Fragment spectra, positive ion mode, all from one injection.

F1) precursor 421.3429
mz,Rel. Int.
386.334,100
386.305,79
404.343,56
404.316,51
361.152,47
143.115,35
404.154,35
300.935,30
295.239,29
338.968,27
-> Mass differences fit NH3 to 404.316, H2O + NH3 to 386.305. No confident formula. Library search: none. Eluted at 3.5 min.

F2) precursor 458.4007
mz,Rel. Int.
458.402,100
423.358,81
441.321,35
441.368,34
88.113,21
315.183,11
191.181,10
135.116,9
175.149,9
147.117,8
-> Low-mass fragments fit 147.117 C11H15+, 135.116 C10H15+. No confident formula. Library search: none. Eluted at 3.7 min.

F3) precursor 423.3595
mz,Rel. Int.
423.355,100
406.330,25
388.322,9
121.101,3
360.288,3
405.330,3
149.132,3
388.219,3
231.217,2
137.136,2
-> Mass differences fit H2O + NH3 to 388.322. Tentative formulas, best first: C25H47N2O3+ (57% of fragment height). The first would be C25H46N2O3 as [M+H]+. If C25H47N2O3+: fragment formulas: 406.330 C25H44NO3+, 388.322 C25H42NO2+, 360.288 C23H38NO2+, 149.132 C11H17+, 121.101 C9H13+. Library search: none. Eluted at 3.8 min.

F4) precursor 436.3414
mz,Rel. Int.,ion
436.341,100,C26H46NO4+ precursor
391.283,52,C24H39O4+ (C2H7N lost)
149.022,44,C8H5O3+
167.032,9,
279.161,9,
377.128,5,
113.134,4,
419.372,4,
261.143,3,
261.049,2,
-> Ion formula probably C26H46NO4+. The call may need more than this one scan. Estimated probability 0.66. Eluted at 3.8 min.

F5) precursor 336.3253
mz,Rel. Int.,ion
336.325,100,C22H42NO+ precursor
319.300,35,C22H39O+ (NH3 lost)
301.290,14,C22H37+ (H2O + NH3 lost)
147.116,4,C11H15+ (C11H27NO lost)
95.088,4,
81.070,4,C6H9+
278.191,4,
254.250,4,
97.103,3,
301.183,3,
-> Ion formula probably C22H42NO+. Estimated probability 0.88. Eluted at 3.8 min.

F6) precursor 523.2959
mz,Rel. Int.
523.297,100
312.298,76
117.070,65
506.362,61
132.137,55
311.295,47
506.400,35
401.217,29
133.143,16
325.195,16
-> Low-mass fragments fit 132.137 C7H18NO+, 117.070 C9H9+. No confident formula. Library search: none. Eluted at 3.9 min.

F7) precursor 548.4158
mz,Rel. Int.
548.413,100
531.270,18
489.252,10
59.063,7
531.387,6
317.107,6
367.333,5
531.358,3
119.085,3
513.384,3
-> Mass differences fit NH3 to 531.387. Low-mass fragments fit 119.085 C9H11+. No confident formula. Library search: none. Eluted at 3.9 min.

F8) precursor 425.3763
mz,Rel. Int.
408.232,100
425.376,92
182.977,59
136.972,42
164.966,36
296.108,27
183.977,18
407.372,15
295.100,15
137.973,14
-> Ion formula probably C30H49O+. A better scan would help confirm this. Much of the strong signal is not assigned to this ion. Eluted at 4.0 min.

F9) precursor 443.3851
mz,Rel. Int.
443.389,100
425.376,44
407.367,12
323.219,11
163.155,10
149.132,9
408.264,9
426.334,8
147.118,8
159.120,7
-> Composition C30H51O2+; not identified further. A better scan would help confirm this. Eluted at 4.0 min.

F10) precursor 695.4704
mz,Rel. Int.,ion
695.473,100,C40H63N4O6+ precursor
219.173,99,
678.448,53,C40H60N3O6+ (NH3 lost)
580.538,22,
242.113,9,C10H16N3O4+
622.379,7,
460.277,6,C25H38N3O5+
635.334,2,
-> Ion formula probably C40H63N4O6+. Estimated probability 0.67. Eluted at 4.0 min.

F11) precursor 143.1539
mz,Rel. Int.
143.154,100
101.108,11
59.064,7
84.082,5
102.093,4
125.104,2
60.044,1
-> Likely formula C8H18N2 ([M+H]+, ion C8H19N2+). Eluted at 4.4 min.

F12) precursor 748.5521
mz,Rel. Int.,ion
748.548,100,C40H79NO9P+ precursor
730.538,17,C40H77NO8P+ (H2O lost)
184.074,14,C5H15NO4P+
542.209,5,
378.179,2,
486.139,1,
294.092,1,
322.123,1,
730.486,1,
341.086,1,
-> Tentatively the lipid PS O-34:1 (C40H78NO9P, [M+H]+). Estimated probability 0.57. Eluted at 4.4 min.

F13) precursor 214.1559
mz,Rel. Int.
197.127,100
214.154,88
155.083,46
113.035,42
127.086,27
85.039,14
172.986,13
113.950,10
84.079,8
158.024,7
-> Ion formula probably C10H20N3O2+. A better scan would help confirm this. Eluted at 4.4 min.

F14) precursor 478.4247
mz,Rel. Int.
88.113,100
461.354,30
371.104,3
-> Low-mass fragments fit 88.113 C5H14N+. Tentative formulas, best first: C30H56NO3+ (53% of fragment height). The first would be C30H55NO3 as [M+H]+. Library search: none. Eluted at 4.4 min.

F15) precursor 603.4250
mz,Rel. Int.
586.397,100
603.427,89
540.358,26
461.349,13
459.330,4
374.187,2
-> Mass differences fit NH3 to 586.397. Tentative formulas, best first: C37H55N4O3+ (95% of fragment height). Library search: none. Eluted at 4.4 min.

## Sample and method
Organism or sample type: Homo sapiens
Strain: HuH-7 Lok
Treatment: oleic acid 200 uM
Time: 24 h
Medium: delipidated serum DMEM
Material: cultured hepatoma cells
Genotype: PPP1R3B knockdown (shRNA 2640)
Method: positive mode QTOF lipidomics
Data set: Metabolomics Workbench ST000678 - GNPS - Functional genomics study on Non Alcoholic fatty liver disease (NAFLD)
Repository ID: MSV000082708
